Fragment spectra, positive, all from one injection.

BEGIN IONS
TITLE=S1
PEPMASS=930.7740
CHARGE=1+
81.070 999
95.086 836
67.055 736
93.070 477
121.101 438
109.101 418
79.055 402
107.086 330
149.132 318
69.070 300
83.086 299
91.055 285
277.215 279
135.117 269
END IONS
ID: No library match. No formula scored well. Small ions: 149.132 C11H17+, 135.117 C10H15+, 109.101 C8H13+, 107.086 C8H11+, 95.086 C7H11+, 93.070 C7H9+. RT 62.3 min.

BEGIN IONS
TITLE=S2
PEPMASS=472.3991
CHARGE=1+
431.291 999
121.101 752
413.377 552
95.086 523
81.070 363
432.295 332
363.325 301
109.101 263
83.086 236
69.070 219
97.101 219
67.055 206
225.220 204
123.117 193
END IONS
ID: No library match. No formula scored well. Small ions: 123.117 C9H15+, 109.101 C8H13+, 97.101 C7H13+, 95.086 C7H11+, 83.086 C6H11+. RT 62.3 min.

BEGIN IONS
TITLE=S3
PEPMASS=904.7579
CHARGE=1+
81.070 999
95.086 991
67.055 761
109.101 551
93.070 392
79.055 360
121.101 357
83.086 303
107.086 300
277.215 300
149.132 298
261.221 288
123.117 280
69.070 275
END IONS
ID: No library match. No formula scored well. Small ions: 149.132 C11H17+, 123.117 C9H15+, 109.101 C8H13+, 107.086 C8H11+, 95.086 C7H11+, 93.070 C7H9+. RT 62.3 min.

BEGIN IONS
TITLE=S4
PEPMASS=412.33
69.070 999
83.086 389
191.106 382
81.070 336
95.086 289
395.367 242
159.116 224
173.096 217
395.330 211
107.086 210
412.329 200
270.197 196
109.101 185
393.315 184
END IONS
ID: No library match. No formula scored well. Small ions: 159.116 C12H15+, 109.101 C8H13+, 107.086 C8H11+, 95.086 C7H11+. RT 62.3 min.

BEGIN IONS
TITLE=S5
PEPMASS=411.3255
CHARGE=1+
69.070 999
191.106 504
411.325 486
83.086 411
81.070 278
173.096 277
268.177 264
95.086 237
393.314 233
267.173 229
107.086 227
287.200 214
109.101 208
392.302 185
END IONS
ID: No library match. No formula scored well. Small ions: 109.101 C8H13+, 107.086 C8H11+, 95.086 C7H11+. RT 62.3 min.

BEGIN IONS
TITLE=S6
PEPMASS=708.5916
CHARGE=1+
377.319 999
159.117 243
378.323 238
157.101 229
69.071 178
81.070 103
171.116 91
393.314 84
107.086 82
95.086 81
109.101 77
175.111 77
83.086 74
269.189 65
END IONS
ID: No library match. No formula scored well. Small ions: 171.116 C13H15+, 159.117 C12H15+, 157.101 C12H13+, 109.101 C8H13+, 107.086 C8H11+. RT 62.3 min.

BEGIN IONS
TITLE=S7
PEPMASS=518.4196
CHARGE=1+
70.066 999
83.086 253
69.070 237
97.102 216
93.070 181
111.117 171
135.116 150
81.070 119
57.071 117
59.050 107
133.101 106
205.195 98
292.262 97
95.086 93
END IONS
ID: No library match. No formula scored well. Small ions: 135.116 C10H15+, 133.101 C10H13+, 111.117 C8H15+, 97.102 C7H13+, 95.086 C7H11+, 93.070 C7H9+. RT 62.3 min.

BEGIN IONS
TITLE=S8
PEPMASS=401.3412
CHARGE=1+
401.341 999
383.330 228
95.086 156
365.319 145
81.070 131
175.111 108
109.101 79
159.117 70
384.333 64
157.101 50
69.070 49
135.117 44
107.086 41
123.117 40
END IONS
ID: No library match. No formula scored well. Small ions: 159.117 C12H15+, 157.101 C12H13+, 135.117 C10H15+, 123.117 C9H15+, 109.101 C8H13+, 107.086 C8H11+, 95.086 C7H11+. RT 62.3 min.

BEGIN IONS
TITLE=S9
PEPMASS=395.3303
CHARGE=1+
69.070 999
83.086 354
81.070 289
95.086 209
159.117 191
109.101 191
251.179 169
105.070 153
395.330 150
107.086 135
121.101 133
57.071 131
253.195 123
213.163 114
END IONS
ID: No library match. No formula scored well. Small ions: 159.117 C12H15+, 109.101 C8H13+, 107.086 C8H11+, 105.070 C8H9+, 95.086 C7H11+. RT 62.4 min.

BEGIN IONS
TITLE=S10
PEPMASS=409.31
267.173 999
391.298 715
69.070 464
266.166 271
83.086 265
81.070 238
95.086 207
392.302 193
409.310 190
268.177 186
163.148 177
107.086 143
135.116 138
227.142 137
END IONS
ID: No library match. No formula scored well. Small ions: 163.148 C12H19+, 135.116 C10H15+, 107.086 C8H11+, 95.086 C7H11+. RT 62.4 min.

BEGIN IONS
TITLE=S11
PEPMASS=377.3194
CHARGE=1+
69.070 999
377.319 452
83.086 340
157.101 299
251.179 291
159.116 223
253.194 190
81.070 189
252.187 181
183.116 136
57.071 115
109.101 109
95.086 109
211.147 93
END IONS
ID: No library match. No formula scored well. Small ions: 159.116 C12H15+, 157.101 C12H13+, 109.101 C8H13+, 95.086 C7H11+. RT 62.4 min.

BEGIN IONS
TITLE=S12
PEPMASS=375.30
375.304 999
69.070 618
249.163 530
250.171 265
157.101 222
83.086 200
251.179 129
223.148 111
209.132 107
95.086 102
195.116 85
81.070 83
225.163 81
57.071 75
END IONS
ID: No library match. No formula scored well. Small ions: 157.101 C12H13+, 95.086 C7H11+. RT 62.4 min.

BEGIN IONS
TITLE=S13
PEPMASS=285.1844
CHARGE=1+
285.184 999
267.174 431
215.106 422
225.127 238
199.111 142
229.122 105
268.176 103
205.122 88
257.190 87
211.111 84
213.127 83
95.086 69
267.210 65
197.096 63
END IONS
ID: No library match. No formula scored well. Small ions: 95.086 C7H11+. RT 62.4 min.

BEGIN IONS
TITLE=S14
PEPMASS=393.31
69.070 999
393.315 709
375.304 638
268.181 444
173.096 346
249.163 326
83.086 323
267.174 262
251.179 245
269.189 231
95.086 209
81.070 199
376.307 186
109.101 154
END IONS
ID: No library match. No formula scored well. Small ions: 109.101 C8H13+, 95.086 C7H11+. RT 62.5 min.

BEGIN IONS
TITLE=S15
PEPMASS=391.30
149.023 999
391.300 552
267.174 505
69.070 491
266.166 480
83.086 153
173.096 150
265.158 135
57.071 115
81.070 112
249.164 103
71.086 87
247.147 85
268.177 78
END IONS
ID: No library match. No formula scored well. Small ions: 173.096 C12H13O+. RT 62.5 min.

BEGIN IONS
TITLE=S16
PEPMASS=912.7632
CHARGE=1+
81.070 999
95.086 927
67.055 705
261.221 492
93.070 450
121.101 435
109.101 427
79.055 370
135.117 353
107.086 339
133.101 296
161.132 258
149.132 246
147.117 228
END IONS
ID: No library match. No formula scored well. Small ions: 161.132 C12H17+, 149.132 C11H17+, 147.117 C11H15+, 135.117 C10H15+, 133.101 C10H13+, 109.101 C8H13+, 107.086 C8H11+, 95.086 C7H11+. RT 62.5 min.

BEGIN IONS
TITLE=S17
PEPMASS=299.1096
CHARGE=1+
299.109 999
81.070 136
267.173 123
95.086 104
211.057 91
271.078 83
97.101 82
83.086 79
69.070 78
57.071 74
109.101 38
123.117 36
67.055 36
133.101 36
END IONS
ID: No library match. No formula scored well. Small ions: 133.101 C10H13+, 109.101 C8H13+, 97.101 C7H13+, 95.086 C7H11+. RT 62.5 min.

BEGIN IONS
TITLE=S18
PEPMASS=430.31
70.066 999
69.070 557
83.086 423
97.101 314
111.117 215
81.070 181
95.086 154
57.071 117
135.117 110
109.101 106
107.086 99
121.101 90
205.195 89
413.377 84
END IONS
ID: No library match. No formula scored well. Small ions: 135.117 C10H15+, 111.117 C8H15+, 109.101 C8H13+, 107.086 C8H11+, 97.101 C7H13+, 95.086 C7H11+. RT 62.5 min.

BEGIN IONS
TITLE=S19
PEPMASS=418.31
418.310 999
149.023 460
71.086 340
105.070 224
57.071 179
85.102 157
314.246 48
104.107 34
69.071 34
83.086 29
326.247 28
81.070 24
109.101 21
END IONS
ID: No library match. No formula scored well. Small ions: 105.070 C8H9+, 104.107 C5H14NO+, 83.086 C6H11+. RT 62.5 min.

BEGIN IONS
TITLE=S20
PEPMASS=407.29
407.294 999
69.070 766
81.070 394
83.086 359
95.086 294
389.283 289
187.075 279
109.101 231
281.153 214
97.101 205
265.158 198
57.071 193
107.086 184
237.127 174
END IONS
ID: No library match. No formula scored well. Small ions: 109.101 C8H13+, 107.086 C8H11+, 97.101 C7H13+, 95.086 C7H11+. RT 62.5 min.

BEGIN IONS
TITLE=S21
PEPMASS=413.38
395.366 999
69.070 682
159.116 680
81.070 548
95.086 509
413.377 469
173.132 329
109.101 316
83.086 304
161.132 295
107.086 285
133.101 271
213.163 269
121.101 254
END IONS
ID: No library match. No formula scored well. Small ions: 173.132 C13H17+, 161.132 C12H17+, 159.116 C12H15+, 133.101 C10H13+, 109.101 C8H13+, 107.086 C8H11+, 95.086 C7H11+. RT 62.5 min.

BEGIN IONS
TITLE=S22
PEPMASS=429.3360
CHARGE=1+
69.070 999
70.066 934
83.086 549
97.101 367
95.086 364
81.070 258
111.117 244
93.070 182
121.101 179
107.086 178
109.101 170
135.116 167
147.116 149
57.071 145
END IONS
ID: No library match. No formula scored well. Small ions: 147.116 C11H15+, 135.116 C10H15+, 111.117 C8H15+, 109.101 C8H13+, 107.086 C8H11+, 97.101 C7H13+, 95.086 C7H11+, 93.070 C7H9+. RT 62.6 min.

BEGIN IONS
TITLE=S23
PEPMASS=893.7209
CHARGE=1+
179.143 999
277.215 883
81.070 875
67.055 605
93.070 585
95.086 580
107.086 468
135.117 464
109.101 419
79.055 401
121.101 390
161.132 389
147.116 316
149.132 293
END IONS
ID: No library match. No formula scored well. Small ions: 161.132 C12H17+, 149.132 C11H17+, 147.116 C11H15+, 135.117 C10H15+, 109.101 C8H13+, 107.086 C8H11+, 95.086 C7H11+, 93.070 C7H9+, 81.070 C6H9+. RT 62.6 min.

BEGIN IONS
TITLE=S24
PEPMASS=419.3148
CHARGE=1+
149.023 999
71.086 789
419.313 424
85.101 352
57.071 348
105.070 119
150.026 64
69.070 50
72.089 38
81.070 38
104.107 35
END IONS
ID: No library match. No formula scored well. Small ions: 149.023 C8H5O3+, 105.070 C8H9+, 85.101 C6H13+. RT 62.6 min.

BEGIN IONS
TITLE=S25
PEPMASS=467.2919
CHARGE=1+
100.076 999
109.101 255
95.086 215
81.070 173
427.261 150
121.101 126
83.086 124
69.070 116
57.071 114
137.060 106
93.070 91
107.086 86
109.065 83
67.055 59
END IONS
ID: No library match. No formula scored well. Small ions: 137.060 C8H9O2+, 109.101 C8H13+, 109.065 C7H9O+, 107.086 C8H11+, 100.076 C5H10NO+, 95.086 C7H11+. RT 62.7 min.

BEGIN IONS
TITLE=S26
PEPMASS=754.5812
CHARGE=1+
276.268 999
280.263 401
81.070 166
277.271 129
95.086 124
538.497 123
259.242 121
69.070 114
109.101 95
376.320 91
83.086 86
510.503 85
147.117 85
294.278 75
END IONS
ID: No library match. No formula scored well. Small ions: 147.117 C11H15+, 109.101 C8H13+, 95.086 C7H11+. RT 62.7 min.

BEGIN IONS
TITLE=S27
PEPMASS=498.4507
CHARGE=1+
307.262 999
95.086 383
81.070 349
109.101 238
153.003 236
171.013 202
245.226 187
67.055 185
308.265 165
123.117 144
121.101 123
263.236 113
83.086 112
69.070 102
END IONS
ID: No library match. No formula scored well. Small ions: 123.117 C9H15+, 109.101 C8H13+, 95.086 C7H11+. RT 62.7 min.

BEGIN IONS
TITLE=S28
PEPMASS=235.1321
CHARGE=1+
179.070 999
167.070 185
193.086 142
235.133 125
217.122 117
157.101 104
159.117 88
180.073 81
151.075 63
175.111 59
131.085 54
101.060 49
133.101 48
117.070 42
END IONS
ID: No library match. No formula scored well. Small ions: 167.070 C9H11O3+, 159.117 C12H15+, 157.101 C12H13+, 151.075 C9H11O2+, 131.085 C10H11+. RT 62.8 min.

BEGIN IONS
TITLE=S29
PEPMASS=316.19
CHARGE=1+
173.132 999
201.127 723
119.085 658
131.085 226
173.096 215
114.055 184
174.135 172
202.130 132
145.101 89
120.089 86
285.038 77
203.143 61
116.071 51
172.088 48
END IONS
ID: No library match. No formula scored well. Small ions: 173.132 C13H17+, 145.101 C11H13+, 131.085 C10H11+, 119.085 C9H11+, 116.071 C5H10NO2+, 114.055 C5H8NO2+. RT 62.8 min.

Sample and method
Sample origin: Aspergillus wentii
Acquired on: Q Exactive
Dataset: FAC-MS A terreus
Keywords: FAC-MS
